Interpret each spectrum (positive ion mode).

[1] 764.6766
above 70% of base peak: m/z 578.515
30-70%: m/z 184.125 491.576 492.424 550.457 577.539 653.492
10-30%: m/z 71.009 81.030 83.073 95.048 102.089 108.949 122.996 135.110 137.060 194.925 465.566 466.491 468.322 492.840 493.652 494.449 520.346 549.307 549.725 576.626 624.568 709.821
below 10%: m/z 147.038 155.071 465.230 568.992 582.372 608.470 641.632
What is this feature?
Main product ions: 492.424 C27H58NO6+, 137.060 C8H9O2+, 95.048 C6H7O+. Ion formula probably C47H90NO6+. RT 2262 s.

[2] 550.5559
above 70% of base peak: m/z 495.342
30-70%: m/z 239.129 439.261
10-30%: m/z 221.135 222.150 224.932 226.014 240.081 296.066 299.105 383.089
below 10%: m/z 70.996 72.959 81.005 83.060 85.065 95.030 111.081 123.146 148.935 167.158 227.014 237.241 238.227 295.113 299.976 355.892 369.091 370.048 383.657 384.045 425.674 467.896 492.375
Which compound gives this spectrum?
Reads as siloxane background ion. A better scan would help confirm this. Confidence 0.93. RT 2262 s.

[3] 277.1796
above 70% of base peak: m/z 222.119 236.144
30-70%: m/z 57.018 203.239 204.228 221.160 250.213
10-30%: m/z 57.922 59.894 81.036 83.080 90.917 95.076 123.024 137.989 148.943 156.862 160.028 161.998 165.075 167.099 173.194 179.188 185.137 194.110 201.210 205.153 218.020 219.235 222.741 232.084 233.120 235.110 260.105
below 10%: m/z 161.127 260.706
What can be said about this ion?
Ion formula probably C17H25O3+. Some main peaks are unassigned, so the spectrum may be mixed. RT 2262 s.

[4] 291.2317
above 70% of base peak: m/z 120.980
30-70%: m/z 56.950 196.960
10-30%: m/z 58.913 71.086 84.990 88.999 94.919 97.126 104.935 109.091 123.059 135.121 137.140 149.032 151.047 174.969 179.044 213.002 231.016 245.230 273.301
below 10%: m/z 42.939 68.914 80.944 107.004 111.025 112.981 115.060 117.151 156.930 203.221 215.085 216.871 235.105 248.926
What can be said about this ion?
Ion formula probably C19H31O2+. Some main peaks are unassigned, so the spectrum may be mixed. RT 2262 s.

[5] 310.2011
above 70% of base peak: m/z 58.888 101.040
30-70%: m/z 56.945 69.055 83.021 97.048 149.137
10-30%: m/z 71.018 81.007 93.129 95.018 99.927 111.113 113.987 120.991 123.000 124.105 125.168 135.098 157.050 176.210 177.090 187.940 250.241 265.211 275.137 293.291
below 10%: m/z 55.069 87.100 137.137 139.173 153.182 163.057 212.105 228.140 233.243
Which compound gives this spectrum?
Ion formula probably C17H28NO4+. RT 2262 s.

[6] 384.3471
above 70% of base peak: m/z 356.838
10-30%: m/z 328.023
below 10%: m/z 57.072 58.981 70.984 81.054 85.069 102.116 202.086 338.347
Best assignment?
Ion formula probably C23H46NO3+. Some main peaks are unassigned, so the spectrum may be mixed. RT 2262 s.

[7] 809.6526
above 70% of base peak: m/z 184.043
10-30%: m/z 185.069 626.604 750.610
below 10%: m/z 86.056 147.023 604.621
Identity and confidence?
Likely the lipid SM 42:4;O2 (C47H89N2O6P, [M+H]+). A better scan would help confirm this. Confidence 0.73. RT 2262 s.

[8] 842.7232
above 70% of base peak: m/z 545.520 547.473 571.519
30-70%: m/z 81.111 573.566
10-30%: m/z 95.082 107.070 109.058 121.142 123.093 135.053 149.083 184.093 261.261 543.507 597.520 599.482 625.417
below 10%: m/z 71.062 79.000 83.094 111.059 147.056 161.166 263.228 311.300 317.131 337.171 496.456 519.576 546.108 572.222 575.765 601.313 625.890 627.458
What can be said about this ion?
Ion formula probably C53H96NO6+. RT 2262 s.

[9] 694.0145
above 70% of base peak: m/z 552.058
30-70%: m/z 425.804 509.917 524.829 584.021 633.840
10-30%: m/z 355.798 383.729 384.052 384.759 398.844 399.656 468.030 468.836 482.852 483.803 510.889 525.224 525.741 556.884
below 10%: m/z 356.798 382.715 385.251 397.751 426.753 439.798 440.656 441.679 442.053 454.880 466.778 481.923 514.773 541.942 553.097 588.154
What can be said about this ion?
Reads as inorganic or metal-containing ion. Confidence 0.65. RT 2263 s.

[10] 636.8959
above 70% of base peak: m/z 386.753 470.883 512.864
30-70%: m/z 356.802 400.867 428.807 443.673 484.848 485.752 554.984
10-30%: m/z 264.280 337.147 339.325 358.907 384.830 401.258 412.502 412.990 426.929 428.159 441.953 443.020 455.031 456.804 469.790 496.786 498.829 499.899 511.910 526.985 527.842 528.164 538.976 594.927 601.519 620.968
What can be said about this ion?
Reads as inorganic or metal-containing ion. Confidence 0.65. RT 2263 s.

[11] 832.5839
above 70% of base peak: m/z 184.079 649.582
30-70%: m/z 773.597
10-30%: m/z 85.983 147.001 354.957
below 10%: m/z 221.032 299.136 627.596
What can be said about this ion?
Ion formula C46H84NNaO8P+; adduct and structure open. A better scan would help confirm this. RT 2263 s.

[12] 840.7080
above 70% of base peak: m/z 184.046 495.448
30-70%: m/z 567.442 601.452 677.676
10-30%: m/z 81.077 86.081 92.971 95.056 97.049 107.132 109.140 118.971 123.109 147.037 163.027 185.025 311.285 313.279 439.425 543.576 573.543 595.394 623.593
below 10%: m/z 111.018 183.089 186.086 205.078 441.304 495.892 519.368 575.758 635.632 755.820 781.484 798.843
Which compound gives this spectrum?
Fragments: 635.632 C42H83O3+, 573.543 C35H73O5+, 519.368 C31H51O6+. Ion formula probably C53H94NO6+. RT 2263 s.

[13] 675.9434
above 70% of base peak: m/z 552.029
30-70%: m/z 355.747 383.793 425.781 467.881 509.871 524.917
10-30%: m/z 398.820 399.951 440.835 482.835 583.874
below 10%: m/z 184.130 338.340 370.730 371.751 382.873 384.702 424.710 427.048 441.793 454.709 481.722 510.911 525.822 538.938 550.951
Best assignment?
Reads as inorganic or metal-containing ion. Confidence 0.65. RT 2263 s.

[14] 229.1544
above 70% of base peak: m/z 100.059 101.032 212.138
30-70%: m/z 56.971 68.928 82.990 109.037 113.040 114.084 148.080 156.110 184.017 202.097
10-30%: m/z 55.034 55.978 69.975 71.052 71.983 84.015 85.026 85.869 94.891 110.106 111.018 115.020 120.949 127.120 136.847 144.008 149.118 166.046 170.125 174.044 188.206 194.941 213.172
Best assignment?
Ion formula probably C11H21N2O3+. A better scan would help confirm this. Some main peaks are unassigned, so the spectrum may be mixed. RT 2263 s.

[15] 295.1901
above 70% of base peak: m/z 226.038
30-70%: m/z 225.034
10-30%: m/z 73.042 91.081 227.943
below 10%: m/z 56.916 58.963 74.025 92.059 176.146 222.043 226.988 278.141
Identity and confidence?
Reads as siloxane background ion. A better scan would help confirm this. Confidence 0.93. RT 2263 s.

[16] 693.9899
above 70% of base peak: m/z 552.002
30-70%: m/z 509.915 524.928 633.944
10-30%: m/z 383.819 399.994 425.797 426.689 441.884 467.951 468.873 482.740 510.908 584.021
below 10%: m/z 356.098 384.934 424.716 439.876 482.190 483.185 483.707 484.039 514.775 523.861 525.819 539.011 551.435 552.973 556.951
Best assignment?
Reads as inorganic or metal-containing ion. Confidence 0.65. RT 2264 s.

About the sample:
Organism: Homo sapiens
Instrument: Orbitrap Eclipse
Study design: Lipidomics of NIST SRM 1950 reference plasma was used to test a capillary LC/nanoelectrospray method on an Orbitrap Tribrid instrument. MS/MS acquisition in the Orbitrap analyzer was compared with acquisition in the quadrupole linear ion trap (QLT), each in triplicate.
Sample: material: plasma (NIST SRM 1950 reference material); method: MS/MS in quadrupole linear ion trap
Data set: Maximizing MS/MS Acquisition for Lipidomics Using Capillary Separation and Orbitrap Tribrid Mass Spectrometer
